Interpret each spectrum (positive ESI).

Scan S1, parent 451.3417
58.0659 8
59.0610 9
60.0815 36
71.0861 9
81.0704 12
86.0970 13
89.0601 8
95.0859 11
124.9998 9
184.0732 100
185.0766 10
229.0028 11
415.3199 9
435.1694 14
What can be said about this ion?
Fragments with one fitting formula: 95.0859 C7H11+, 89.0601 C4H9O2+, 86.0970 C5H12N+, 81.0704 C6H9+, 71.0861 C5H11+, 59.0610 C2H7N2+. Formula: undetermined. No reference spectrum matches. Elutes at 4.6 min.

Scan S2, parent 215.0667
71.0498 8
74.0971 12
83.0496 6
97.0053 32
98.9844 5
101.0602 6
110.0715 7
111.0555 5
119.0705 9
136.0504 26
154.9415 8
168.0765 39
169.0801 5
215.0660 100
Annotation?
Fragments with one fitting formula: 119.0705 C5H11O3+, 111.0555 C5H7N2O+, 110.0715 C5H8N3+, 101.0602 C5H9O2+, 83.0496 C5H7O+, 71.0498 C4H7O+. Formula: undetermined. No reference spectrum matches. Elutes at 1.6 min.

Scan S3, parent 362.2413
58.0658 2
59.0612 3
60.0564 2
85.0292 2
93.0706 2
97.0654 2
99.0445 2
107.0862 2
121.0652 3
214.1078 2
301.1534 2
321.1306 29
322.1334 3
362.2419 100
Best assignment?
Ion formula C18H33N3NaO3+; adduct and structure open. This ion alone may not settle the call. Elutes at 1.8 min.

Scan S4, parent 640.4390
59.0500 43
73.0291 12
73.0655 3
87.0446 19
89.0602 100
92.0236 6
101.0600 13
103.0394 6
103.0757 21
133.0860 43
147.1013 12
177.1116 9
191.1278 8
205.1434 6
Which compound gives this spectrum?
Fragments with one fitting formula: 133.0860 C6H13O3+, 103.0757 C5H11O2+, 103.0394 C4H7O3+, 101.0600 C5H9O2+, 89.0602 C4H9O2+, 87.0446 C4H7O2+, 73.0291 C3H5O2+. Formula: undetermined. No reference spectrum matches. Elutes at 1.8 min.

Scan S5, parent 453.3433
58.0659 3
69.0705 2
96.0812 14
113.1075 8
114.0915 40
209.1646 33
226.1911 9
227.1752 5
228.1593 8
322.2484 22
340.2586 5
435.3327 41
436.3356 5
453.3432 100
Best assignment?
Ion formula C24H45N4O4+; adduct and structure open. Class: Lactams. Estimated probability 0.99. Elutes at 1.8 min.
Fragment ions: 453.3432: precursor; 228.1593: C12H22NO3+; 227.1752: C12H23N2O2+; 226.1911: C12H24N3O+; 209.1646: C12H21N2O+; 114.0915: C6H12NO+; 113.1075: C6H13N2+; 96.0812: C6H10N+; 69.0705: C5H9+; 58.0659: C3H8N+

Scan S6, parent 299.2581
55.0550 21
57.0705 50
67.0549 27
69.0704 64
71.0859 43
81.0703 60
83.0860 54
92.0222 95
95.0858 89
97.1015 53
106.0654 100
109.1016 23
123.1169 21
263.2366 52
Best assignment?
Ion formula C18H35O3+; adduct and structure open. Estimated probability 1.00. Elutes at 4.6 min.
Fragment ions: 123.1169: C9H15+; 109.1016: C8H13+; 97.1015: C7H13+; 95.0858: C7H11+; 83.0860: C6H11+; 81.0703: C6H9+; 71.0859: C5H11+; 69.0704: C5H9+; 67.0549: C5H7+; 57.0705: C4H9+; 55.0550: C4H7+
Ranked candidates: 0.25 FA 18:1+1O, CCCCCCCCC1OC1CCCCCCCC(=O)O as [M+H]+; 0.05 9,10-Dihydroxystearic acid, CCCCCCCCC(O)C(O)CCCCCCCC(=O)O as [M+H-H2O]+; 0.70 none of these

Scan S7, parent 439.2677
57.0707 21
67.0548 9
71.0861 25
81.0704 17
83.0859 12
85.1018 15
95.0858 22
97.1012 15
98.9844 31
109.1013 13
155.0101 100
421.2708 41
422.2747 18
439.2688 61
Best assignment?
Fragments with one fitting formula: 109.1013 C8H13+, 97.1012 C7H13+, 95.0858 C7H11+, 85.1018 C6H13+, 83.0859 C6H11+, 81.0704 C6H9+, 71.0861 C5H11+, 67.0548 C5H7+. Formula: undetermined. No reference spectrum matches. Elutes at 4.7 min.

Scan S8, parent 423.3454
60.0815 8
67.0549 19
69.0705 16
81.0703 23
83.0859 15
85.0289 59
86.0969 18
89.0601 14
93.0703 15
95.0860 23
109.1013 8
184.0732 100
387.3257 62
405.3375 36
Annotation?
Precursor loses 2 H2O to 387.3257. Fragments with one fitting formula: 109.1013 C8H13+, 95.0860 C7H11+, 93.0703 C7H9+, 89.0601 C4H9O2+, 86.0969 C5H12N+, 85.0289 C4H5O2+, 83.0859 C6H11+, 81.0703 C6H9+, 69.0705 C5H9+. Formula: undetermined. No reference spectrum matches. Elutes at 3.7 min.

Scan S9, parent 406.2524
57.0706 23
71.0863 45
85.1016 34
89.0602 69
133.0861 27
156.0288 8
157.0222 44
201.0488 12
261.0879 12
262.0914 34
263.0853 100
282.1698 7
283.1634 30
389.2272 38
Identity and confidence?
Tentative composition C22H36N3O2S+. Estimated probability 0.55. Elutes at 4.0 min.
Fragment ions: 389.2272: C22H33N2O2S+ loss of NH3; 263.0853: C13H15N2O2S+; 201.0488: C11H9N2S+; 85.1016: C6H13+; 71.0863: C5H11+; 57.0706: C4H9+

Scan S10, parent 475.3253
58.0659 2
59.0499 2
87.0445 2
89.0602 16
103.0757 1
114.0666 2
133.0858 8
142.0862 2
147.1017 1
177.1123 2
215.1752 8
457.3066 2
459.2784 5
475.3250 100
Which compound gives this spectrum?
[M+Na]+ of C24H44N4O4, probably O=C1CCCCCNC(=O)CCCCCNC(=O)CCCCCNC(=O)CCCCCN1. Class: Lactams. This ion alone may not settle the call. Estimated probability 0.73. Elutes at 1.7 min.
Fragment ions: 475.3250: precursor; 215.1752: C11H23N2O2+; 147.1017: C7H15O3+; 142.0862: C7H12NO2+; 114.0666: C4H8N3O+; 103.0757: C5H11O2+; 87.0445: C4H7O2+; 59.0499: C3H7O+; 58.0659: C3H8N+

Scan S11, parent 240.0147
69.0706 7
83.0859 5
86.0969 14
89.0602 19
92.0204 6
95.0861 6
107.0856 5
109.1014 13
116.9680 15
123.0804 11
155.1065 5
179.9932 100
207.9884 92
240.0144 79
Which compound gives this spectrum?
Likely formula C10H9NO2S2 ([M+H]+, ion C10H10NO2S2+). Estimated probability 0.79. Elutes at 2.3 min.
Fragment ions: 240.0144: precursor; 207.9884: C9H6NOS2+ loss of CH4O; 179.9932: C8H6NS2+ loss of C2H4O2
Ranked candidates for C10H9NO2S2 [M+H]+: 0.43 methyl 2-(1,3-benzothiazol-2-ylsulfanyl)acetate, COC(=O)CSc1nc2ccccc2s1; 0.04 methyl 3-amino-5-thiophen-2-ylthiophene-2-carboxylate, COC(=O)c1sc(-c2cccs2)cc1N; 0.53 none of these

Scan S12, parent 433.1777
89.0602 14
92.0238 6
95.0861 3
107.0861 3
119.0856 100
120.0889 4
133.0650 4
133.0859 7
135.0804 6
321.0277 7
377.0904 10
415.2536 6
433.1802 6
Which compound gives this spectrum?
Fragments with one fitting formula: 135.0804 C9H11O+, 133.0859 C6H13O3+, 119.0856 C9H11+, 89.0602 C4H9O2+. Ranked ion formulas (unconfirmed): C23H30O6P+ (score 0.12, explains 62%). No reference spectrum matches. Elutes at 2.6 min.

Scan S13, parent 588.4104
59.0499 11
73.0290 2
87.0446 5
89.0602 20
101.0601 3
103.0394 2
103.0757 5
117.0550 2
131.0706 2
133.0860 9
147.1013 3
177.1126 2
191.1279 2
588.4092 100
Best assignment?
Fragments with one fitting formula: 133.0860 C6H13O3+, 131.0706 C6H11O3+, 117.0550 C5H9O3+, 103.0757 C5H11O2+, 103.0394 C4H7O3+, 101.0601 C5H9O2+, 89.0602 C4H9O2+, 87.0446 C4H7O2+, 73.0290 C3H5O2+. Formula: undetermined. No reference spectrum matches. Elutes at 1.7 min.

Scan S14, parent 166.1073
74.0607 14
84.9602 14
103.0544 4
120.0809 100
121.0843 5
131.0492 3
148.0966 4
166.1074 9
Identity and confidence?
Tentative composition C6H16NO4+. This spectrum alone may not be enough to confirm it. Some main peaks are unassigned, so the spectrum may be mixed. Elutes at 1.6 min.

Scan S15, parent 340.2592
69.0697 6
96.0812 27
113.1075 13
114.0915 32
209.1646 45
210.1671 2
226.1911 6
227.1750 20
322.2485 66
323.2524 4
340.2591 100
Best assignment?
Ion formula C18H34N3O3+; adduct and structure open. Class: Lactams. Estimated probability 0.99. Elutes at 1.8 min.
Fragment ions: 340.2591: precursor; 226.1911: C12H24N3O+; 209.1646: C12H21N2O+; 114.0915: C6H12NO+; 113.1075: C6H13N2+; 96.0812: C6H10N+; 69.0697: C5H9+

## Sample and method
Organism or sample type: Homo sapiens
Mass spectrometer: Q-Exactive MS
Study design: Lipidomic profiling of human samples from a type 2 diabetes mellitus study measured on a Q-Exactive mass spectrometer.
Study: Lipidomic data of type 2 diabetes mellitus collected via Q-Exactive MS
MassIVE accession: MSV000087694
